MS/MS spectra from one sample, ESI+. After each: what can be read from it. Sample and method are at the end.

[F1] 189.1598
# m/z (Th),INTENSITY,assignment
60.0812,36.0,C3H10N+
72.0810,20.1,C4H10N+
84.0808,83.5,C5H10N+
85.0841,5.7,
100.0756,7.4,C5H10NO+
112.8957,8.8,
114.8931,12.3,
122.9246,100.0,
130.0864,81.7,C6H12NO2+
131.0898,6.3,
144.1132,11.3,
171.1492,4.3,C9H19N2O+
173.0300,3.8,
189.1601,48.6,C9H21N2O2+ precursor
Interpretation: Ion formula C9H21N2O2+; adduct and structure open. It comes off at 0.2 min.

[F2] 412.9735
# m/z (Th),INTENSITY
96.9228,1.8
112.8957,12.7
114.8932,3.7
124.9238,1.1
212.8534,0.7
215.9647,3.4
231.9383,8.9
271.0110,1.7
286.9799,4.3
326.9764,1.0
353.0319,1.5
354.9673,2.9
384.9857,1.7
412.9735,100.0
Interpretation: Reads as inorganic or metal-containing ion. It comes off at 0.3 min.

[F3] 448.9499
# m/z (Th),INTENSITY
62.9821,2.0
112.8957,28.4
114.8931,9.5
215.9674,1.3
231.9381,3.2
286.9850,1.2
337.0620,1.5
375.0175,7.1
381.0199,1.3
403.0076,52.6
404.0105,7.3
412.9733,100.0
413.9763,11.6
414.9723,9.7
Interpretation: Reads as inorganic or metal-containing ion. It comes off at 0.3 min.

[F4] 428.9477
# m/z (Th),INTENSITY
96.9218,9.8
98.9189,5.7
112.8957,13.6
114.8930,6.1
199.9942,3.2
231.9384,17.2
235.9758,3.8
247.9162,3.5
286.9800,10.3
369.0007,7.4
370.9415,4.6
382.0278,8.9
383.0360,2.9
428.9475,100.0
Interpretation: Reads as inorganic or metal-containing ion. It comes off at 0.3 min.

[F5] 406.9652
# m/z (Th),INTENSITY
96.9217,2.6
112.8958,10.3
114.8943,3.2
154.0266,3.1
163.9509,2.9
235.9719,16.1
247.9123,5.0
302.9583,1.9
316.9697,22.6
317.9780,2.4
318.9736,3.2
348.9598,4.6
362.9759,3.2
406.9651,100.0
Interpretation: Precursor loses CO2 to 362.9759. It comes off at 0.3 min.

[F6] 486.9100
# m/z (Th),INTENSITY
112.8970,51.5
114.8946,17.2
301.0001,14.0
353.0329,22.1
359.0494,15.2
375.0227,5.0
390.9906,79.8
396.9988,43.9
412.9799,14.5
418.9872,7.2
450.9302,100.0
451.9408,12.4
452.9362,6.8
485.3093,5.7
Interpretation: Reads as inorganic or metal-containing ion. It comes off at 0.3 min.

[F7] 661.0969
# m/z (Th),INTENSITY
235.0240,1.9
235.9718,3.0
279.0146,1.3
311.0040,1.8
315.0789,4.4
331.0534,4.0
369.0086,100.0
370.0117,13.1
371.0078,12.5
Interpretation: Ranked ion formulas (unconfirmed): C29H26O16P+ 0.08. It comes off at 0.3 min.

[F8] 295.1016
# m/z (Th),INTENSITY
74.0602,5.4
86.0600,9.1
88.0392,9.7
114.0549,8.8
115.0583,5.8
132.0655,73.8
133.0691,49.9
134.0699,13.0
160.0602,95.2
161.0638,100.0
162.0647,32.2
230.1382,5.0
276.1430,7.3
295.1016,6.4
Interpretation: Low-mass fragments fit 132.0655 C5H10NO3+, 114.0549 C5H8NO2+, 88.0392 C3H6NO2+, 86.0600 C4H8NO+, 74.0602 C3H8NO+. It comes off at 0.4 min.

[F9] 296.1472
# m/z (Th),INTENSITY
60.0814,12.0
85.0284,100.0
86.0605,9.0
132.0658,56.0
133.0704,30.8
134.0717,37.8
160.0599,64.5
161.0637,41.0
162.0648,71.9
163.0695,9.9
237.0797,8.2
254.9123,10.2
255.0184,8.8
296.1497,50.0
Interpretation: Low-mass fragments fit 132.0658 C5H10NO3+, 86.0605 C4H8NO+, 85.0284 C4H5O2+, 60.0814 C3H10N+. Commonly read as 85.0284 (the acylcarnitine marker), though other structures fit. It comes off at 0.9 min.

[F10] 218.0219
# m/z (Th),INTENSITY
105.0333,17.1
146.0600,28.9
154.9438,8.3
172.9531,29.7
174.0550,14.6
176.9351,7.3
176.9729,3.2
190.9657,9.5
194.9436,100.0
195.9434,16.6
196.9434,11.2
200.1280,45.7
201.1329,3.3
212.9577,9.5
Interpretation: Ion formula probably C9H9KNO3+. Another ion of the same compound would help confirm this. Much of the strong signal is not assigned to this ion. It comes off at 1.4 min.

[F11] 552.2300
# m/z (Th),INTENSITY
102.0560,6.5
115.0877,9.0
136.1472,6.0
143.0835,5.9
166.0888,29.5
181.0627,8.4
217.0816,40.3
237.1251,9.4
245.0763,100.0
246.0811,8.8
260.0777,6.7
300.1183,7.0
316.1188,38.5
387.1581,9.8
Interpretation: Ranked ion formulas (unconfirmed): C20H40N3NaO11P+ 0.09. It comes off at 1.7 min.

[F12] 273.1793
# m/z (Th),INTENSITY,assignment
84.0451,19.0,C4H6NO+
84.0813,4.9,C5H10N+
113.0721,6.1,
114.0547,26.0,C5H8NO2+
116.0713,6.6,C5H10NO2+
130.0499,100.0,C5H8NO3+
142.0499,48.5,C6H8NO3+
159.0784,65.7,
159.0934,13.0,
202.0892,15.1,
210.1527,3.3,
232.9279,26.8,
250.9415,12.9,
256.1573,5.7,
Interpretation: C13H25N2O4+; most likely C13H24N2O4 as [M+H]+. No structure assigned. It comes off at 1.9 min.
Chance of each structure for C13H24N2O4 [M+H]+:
  CCCCCC(=O)CCNC(CCC(N)=O)C(=O)O (in silico) 21%
  none of these 79%

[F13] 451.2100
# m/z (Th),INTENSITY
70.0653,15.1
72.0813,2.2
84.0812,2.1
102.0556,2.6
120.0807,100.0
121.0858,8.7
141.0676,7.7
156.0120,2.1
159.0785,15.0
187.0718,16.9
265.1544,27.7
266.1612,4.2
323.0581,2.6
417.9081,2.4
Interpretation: Low-mass fragments fit 120.0807 C8H10N+, 70.0653 C4H8N+. Commonly read as 120.0807 (phenylalanine immonium), 70.0653 (proline immonium), though other structures fit. It comes off at 1.9 min.

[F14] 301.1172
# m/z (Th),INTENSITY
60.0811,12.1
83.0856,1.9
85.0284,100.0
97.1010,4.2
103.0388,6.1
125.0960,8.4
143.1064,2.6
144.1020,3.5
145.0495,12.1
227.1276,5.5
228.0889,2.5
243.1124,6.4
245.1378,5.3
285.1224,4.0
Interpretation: Low-mass fragments fit 103.0388 C4H7O3+, 85.0284 C4H5O2+, 60.0811 C3H10N+. Commonly read as 85.0284 (the acylcarnitine marker), though other structures fit. Ranked ion formulas (unconfirmed): C16H17N2O4+ 0.31. It comes off at 2.2 min.

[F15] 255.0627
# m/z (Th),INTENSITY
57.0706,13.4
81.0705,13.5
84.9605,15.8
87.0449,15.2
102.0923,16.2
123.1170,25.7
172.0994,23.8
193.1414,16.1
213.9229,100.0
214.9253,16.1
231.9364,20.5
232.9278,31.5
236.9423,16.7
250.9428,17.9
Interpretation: Ion formula probably C10H16KO5+. Another ion of the same compound would help confirm this. Much of the strong signal is not assigned to this ion. It comes off at 2.2 min.

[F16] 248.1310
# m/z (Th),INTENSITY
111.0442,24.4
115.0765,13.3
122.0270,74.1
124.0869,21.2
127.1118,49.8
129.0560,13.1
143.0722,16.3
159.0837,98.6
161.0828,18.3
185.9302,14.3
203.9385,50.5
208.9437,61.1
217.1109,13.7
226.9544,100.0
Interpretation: Unassigned. It comes off at 2.4 min.

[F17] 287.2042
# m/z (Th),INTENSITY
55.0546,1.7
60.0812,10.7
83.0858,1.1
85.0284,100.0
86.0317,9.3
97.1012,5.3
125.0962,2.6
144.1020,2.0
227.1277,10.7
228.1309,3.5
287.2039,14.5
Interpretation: Ion formula C15H28NO4+; adduct and structure open. Class: Fatty Acyls. What was isolated is the M+1 isotope of that ion. It comes off at 2.7 min.

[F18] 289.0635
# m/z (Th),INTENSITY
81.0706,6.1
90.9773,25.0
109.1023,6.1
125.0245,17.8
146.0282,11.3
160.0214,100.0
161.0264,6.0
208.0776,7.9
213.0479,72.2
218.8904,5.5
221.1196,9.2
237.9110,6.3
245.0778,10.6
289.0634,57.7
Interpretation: Precursor loses C5H7NO3 to 160.0214. Low-mass fragments fit 81.0706 C6H9+. It comes off at 3.4 min.

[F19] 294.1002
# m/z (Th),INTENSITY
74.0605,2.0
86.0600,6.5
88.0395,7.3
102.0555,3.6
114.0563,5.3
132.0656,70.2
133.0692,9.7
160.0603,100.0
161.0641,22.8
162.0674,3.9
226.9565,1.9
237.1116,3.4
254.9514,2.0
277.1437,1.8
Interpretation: Likely EDTA, O=C(O)CN(CCN(CC(=O)O)CC(=O)O)CC(=O)O (C10H16N2O8, [M+H]+). Class: Carboxylic acids and derivatives. What was isolated is the M+1 isotope of that ion. It comes off at 3.5 min.

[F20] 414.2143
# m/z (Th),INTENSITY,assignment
57.0703,8.4,C4H9+
257.0915,8.4,C14H13N2O3+
259.1798,3.6,
261.0618,2.6,
274.1179,16.5,C14H16N3O3+
275.1216,3.4,
300.0963,3.8,
317.1239,25.7,C15H17N4O4+
318.1273,6.0,
330.1810,8.9,C18H24N3O3+
373.1221,3.0,
373.1416,4.2,
373.1870,100.0,C19H25N4O4+
374.1900,27.1,
Interpretation: Ion formula probably C21H28N5O4+. Another ion of the same compound would help confirm this. It comes off at 4.2 min.

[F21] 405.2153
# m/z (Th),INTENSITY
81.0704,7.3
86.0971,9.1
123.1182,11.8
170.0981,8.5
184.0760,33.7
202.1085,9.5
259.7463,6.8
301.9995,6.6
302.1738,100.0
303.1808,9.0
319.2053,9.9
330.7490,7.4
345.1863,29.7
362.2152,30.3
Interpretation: Low-mass fragments fit 86.0971 C5H12N+, 81.0704 C6H9+. It comes off at 4.2 min.

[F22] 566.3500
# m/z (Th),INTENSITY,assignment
60.0813,4.3,C3H10N+
61.9789,2.7,
76.9259,2.8,
86.0566,2.9,
86.0971,18.5,C5H12N+
89.0602,4.2,C4H9O2+
104.1069,83.0,C5H14NO+
109.1016,3.6,
147.0333,2.9,
184.0732,100.0,C5H15NO4P+
244.8841,3.2,
321.1265,2.8,
485.2888,3.3,
534.2215,2.9,
Interpretation: Tentatively the lipid PC 19:1;O (C27H52NO9P, [M+H]+). It comes off at 4.4 min.

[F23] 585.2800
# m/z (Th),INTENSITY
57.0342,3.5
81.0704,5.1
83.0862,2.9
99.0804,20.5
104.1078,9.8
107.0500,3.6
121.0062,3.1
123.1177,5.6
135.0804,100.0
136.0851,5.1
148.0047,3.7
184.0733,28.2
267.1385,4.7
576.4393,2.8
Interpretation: Low-mass fragments fit 123.1177 C9H15+, 104.1078 C5H14NO+, 81.0704 C6H9+. It comes off at 4.4 min.

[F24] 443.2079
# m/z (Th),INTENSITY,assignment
57.0340,5.6,C3H5O+
81.0702,2.9,
95.0862,2.6,
117.0546,100.0,C5H9O3+
118.0592,4.1,
123.1180,3.1,
135.0813,2.8,
173.0959,39.3,C12H13O+
184.0754,3.6,
233.1189,3.5,
251.1298,2.7,
251.1788,14.4,C19H23+
253.1968,3.6,
269.1936,9.4,
Interpretation: Ion formula probably C25H31O7+. It comes off at 4.5 min.
Chance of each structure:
  CC(=O)OCC(COc1ccc(C(C)(C)c2ccc(OCC3CO3)cc2)cc1)OC(C)=O as [M+H]+ 20%
  CC(=O)OCC(O)COc1ccc(C(C)(C)c2ccc(OCC(O)COC(C)=O)cc2)cc1 as [M+H-H2O]+ 11%
  CC(=O)OCC(O)COc1ccc(C(C)(C)c2ccc(OCC(CO)OC(C)=O)cc2)cc1 as [M+H-H2O]+ 8%
  none of these 61%

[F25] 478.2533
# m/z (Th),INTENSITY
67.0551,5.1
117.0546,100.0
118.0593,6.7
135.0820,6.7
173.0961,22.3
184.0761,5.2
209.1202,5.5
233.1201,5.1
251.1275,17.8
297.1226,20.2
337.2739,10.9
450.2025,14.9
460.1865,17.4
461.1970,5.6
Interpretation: Low-mass fragments fit 117.0546 C5H9O3+, 67.0551 C5H7+. It comes off at 4.5 min.

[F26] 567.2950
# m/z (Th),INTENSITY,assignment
86.0970,3.5,
104.1076,4.0,C5H14NO+
107.0498,3.8,
133.0663,3.6,
135.0804,100.0,C9H11O+
136.0854,10.2,
161.0976,3.5,
173.0959,25.7,C12H13O+
184.0753,11.8,C12H10NO+
191.1083,3.7,
209.1172,52.2,C12H17O3+
210.1235,11.3,
365.1133,3.8,
407.1246,3.0,
Interpretation: Ion formula probably C28H43N2O10+. Another ion of the same compound would help confirm this. It comes off at 4.6 min.

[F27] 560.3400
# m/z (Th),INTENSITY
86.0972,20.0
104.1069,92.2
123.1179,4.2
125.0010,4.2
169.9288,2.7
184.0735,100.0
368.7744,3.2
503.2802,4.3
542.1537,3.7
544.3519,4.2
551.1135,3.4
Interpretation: Low-mass fragments fit 104.1069 C5H14NO+, 86.0972 C5H12N+. Commonly read as 104.1069 (choline), though other structures fit. It comes off at 4.6 min.

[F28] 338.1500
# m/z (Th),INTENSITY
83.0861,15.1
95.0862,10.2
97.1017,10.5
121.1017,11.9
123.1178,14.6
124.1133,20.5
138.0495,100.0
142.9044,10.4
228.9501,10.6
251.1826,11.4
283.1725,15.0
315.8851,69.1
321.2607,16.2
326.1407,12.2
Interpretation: Low-mass fragments fit 123.1178 C9H15+, 121.1017 C9H13+, 97.1017 C7H13+, 95.0862 C7H11+, 83.0861 C6H11+. It comes off at 4.6 min.

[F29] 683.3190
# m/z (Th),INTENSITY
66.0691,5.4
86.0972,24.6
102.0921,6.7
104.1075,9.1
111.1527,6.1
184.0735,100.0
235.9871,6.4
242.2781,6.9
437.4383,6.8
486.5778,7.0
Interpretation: Low-mass fragments fit 104.1075 C5H14NO+, 102.0921 C5H12NO+, 86.0972 C5H12N+. It comes off at 4.9 min.

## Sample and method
Organism or sample type: Homo sapiens
Instrument: Q Exactive
Preparation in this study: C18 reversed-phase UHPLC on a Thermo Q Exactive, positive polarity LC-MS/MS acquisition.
Study design: Untargeted metabolomics of human plasma and stool samples to study the effect of sleep and circadian disruption. Runs include plasma and stool samples plus solvent blanks, methanol QC and standard mix runs.
This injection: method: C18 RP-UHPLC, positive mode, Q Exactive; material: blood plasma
Data set: ONR HumanStudy
